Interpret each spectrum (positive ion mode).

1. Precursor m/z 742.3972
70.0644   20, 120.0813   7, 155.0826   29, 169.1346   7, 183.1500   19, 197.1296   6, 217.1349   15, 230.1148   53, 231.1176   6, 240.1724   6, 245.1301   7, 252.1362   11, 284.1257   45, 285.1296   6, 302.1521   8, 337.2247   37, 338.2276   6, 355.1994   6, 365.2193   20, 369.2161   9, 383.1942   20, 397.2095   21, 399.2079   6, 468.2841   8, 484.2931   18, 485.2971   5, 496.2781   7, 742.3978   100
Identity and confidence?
Ion C36H53N8O9+, likely [M+H]+ of C36H52N8O9; structure open. What was isolated is the M+1 isotope of that ion. RT = 247 s

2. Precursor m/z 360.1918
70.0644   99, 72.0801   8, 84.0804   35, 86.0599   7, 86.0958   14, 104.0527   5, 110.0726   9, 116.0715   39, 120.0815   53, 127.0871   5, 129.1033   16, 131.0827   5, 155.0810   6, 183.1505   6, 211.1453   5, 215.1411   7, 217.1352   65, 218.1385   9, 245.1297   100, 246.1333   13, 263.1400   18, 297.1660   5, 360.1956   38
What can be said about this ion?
Tentative composition C19H26N3O4+. This spectrum alone may not be enough to confirm it. RT = 254 s.
Ranked candidates for C19H25N3O4 [M+H]+: 0.36 Pro-Pro-Phe, O=C(O)C(Cc1ccccc1)NC(=O)C1CCCN1C(=O)C1CCCN1; 0.64 something else

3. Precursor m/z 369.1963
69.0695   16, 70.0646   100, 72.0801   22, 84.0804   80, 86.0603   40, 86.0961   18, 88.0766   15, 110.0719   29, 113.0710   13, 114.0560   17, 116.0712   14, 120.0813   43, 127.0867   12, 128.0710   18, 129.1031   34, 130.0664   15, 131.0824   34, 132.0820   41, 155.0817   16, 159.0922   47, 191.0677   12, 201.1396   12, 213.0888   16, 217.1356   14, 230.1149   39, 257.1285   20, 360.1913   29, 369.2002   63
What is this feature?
Small ions: 159.0922 C10H11N2+, 132.0820 C9H10N+, 84.0804 C5H10N+. RT = 252 s

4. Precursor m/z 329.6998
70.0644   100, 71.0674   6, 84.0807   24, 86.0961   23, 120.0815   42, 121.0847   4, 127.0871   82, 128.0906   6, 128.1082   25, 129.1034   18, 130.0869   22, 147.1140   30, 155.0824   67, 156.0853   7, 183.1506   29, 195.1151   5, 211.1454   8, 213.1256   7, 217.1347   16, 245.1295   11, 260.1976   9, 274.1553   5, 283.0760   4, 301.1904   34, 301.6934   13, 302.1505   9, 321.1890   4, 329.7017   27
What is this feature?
Small ions: 128.1082 C7H14NO+, 127.0871 C6H11N2O+, 84.0807 C5H10N+. RT = 249 s

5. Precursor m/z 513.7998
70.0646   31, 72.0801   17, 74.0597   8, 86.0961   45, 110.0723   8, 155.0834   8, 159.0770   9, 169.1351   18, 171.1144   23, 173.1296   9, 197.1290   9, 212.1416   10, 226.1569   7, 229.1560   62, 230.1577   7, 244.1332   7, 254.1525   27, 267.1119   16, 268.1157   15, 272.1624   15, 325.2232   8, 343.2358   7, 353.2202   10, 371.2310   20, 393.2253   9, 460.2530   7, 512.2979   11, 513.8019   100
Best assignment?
Small ions: 169.1351 C9H17N2O+, 86.0961 C5H12N+, 70.0646 C4H8N+. RT = 248 s

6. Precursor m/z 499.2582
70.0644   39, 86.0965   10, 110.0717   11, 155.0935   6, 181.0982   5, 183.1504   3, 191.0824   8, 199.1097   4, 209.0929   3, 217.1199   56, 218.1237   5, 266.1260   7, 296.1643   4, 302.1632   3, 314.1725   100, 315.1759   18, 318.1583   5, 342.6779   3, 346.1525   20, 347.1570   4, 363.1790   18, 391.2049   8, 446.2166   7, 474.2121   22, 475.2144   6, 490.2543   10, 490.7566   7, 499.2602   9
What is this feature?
Small ions: 110.0717 C5H8N3+, 86.0965 C5H12N+. RT = 246 s

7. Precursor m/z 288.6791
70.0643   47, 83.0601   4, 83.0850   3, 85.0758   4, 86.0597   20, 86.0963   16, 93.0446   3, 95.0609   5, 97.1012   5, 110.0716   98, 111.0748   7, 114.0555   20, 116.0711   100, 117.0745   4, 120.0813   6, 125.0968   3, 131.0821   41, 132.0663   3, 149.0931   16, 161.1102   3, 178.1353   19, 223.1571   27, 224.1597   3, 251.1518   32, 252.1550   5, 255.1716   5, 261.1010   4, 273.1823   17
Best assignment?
Small ions: 86.0963 C5H12N+, 86.0597 C4H8NO+. RT = 251 s

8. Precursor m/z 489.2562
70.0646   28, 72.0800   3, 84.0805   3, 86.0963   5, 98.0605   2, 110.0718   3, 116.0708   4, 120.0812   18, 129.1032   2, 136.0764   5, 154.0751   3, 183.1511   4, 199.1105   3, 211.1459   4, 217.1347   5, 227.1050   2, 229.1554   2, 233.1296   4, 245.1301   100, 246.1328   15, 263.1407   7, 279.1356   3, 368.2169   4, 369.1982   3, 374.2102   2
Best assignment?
Tentative composition C21H37N4O9+. This spectrum alone may not be enough to confirm it. RT = 252 s

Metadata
Source: Burkholderia
Mass spectrometer: impact
Extract: solid-phase extraction
Time: 48 h
Strain: Burkholderia thailandensis E264
Medium: LB
Dataset: Burkholderia trimethoprim LB
